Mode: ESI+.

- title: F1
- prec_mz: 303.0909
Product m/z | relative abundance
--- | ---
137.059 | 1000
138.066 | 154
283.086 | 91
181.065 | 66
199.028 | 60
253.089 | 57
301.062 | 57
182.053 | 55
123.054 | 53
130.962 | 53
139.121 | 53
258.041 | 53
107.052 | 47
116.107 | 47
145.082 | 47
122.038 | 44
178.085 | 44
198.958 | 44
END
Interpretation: Tentative formulas, best first: C14H15N4O2S+, score 0.22. tR 111 s.

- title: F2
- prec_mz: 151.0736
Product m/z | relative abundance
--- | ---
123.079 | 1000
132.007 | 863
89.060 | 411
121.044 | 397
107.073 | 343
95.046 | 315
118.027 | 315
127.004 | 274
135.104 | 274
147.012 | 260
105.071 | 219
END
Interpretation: Losses from the precursor: CO to 123.079. Small ions: 89.060 C4H9O2+. Often a marker: 89.060 (polyethylene glycol unit); isomers are possible. tR 120 s.

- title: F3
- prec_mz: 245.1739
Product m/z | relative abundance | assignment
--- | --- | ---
209.152 | 1000 | C13H21O2+ loss of 2 H2O
163.148 | 588 | C12H19+ loss of CH6O4
210.159 | 437 | 
227.165 | 360 | C13H23O3+ loss of H2O
164.154 | 217 | 
107.085 | 148 | C8H11+
211.131 | 140 | 
193.122 | 137 | C12H17O2+ loss of CH8O2
237.072 | 135 | 
245.170 | 129 | 
125.061 | 118 | 
153.092 | 115 | 
229.103 | 113 | 
183.145 | 107 | 
228.163 | 107 | 
206.053 | 99 | 
131.966 | 93 | 
187.086 | 93 | 
END
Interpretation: Ion formula probably C13H25O4+. Confidence 0.90. tR 160 s.
Ranked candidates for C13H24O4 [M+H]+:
- Brassylic acid, O=C(O)CCCCCCCCCCCC(=O)O 18%
- SCB1, CC(C)CCCCC(O)C1C(=O)OCC1CO 8%
- 3-hydroxy-5-(7-hydroxynonyl)oxolan-2-one, CCC(O)CCCCCCC1CC(O)C(=O)O1 8%
- something else 66%

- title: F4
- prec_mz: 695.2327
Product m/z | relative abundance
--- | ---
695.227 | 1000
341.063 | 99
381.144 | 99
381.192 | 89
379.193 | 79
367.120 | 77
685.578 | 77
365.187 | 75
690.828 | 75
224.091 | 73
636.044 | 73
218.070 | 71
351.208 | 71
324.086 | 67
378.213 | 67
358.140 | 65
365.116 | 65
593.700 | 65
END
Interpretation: Ion formula probably C34H40NaO14+. Another ion of the same compound would help confirm this. tR 203 s.

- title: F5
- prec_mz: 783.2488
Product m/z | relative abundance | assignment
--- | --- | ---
783.246 | 1000 | C37H44NaO17+ (precursor)
181.053 | 148 | 
467.177 | 69 | C19H31O13+
780.242 | 69 | 
781.308 | 66 | 
519.151 | 64 | 
199.058 | 63 | C7H12NaO5+
490.164 | 61 | 
564.482 | 61 | 
117.915 | 57 | 
365.057 | 57 | 
698.289 | 57 | 
220.108 | 53 | C13H16O3+•
260.096 | 53 | 
287.053 | 53 | C13H12NaO6+
335.185 | 52 | C19H27O5+
495.157 | 50 | C16H31O17+
344.116 | 49 | C24H17NaO+•
END
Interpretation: C37H44NaO17+; most likely C37H44O17 as [M+Na]+. No structure assigned. Another ion of the same compound would help confirm this. Confidence 0.77. tR 207 s.

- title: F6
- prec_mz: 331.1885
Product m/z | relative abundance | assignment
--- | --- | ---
149.060 | 1000 | C9H9O2+
285.186 | 208 | C19H25O2+ loss of CH2O2
211.149 | 102 | 
149.023 | 67 | C8H5O3+
239.185 | 59 | 
247.788 | 56 | 
155.106 | 55 | C9H15O2+
125.063 | 45 | 
257.189 | 45 | C18H25O+ loss of C2H2O3
203.089 | 44 | 
279.186 | 40 | 
295.186 | 39 | 
297.203 | 39 | 
163.111 | 37 | 
329.136 | 37 | 
150.065 | 36 | 
243.067 | 36 | 
165.132 | 34 | 
END
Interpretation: Ion formula probably C20H27O4+. This scan alone may not settle the call. Confidence 0.75. tR 214 s.

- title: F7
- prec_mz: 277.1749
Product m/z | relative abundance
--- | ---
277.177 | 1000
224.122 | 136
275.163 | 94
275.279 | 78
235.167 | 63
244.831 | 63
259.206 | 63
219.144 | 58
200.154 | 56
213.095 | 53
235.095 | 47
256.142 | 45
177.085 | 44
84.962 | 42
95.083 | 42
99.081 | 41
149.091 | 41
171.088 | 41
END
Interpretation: Small ions: 99.081 C6H11O+. tR 280 s.

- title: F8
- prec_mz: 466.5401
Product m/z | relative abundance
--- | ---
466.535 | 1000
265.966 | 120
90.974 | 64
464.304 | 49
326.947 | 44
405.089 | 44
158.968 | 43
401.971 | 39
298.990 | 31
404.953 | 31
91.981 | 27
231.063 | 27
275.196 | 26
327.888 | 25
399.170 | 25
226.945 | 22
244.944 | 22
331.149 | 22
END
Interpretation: Likely inorganic or metal-containing ion. Confidence 0.65. tR 648 s.

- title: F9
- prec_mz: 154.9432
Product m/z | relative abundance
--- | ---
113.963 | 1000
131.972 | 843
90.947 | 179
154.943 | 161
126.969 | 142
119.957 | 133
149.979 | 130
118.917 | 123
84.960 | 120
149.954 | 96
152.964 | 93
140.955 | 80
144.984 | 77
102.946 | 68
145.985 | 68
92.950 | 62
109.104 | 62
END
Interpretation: Likely inorganic or metal-containing ion. Confidence 0.65. tR 675 s.

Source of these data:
Source: Homo sapiens
Instrument: maXis
Study design: Stool samples from people who do or do not consume fermented foods were analysed by untargeted LC-MS/MS to find metabolites linked to fermented food consumption. Samples come from a 4-week longitudinal cohort.
Material: feces
Title: Danone fermentation study
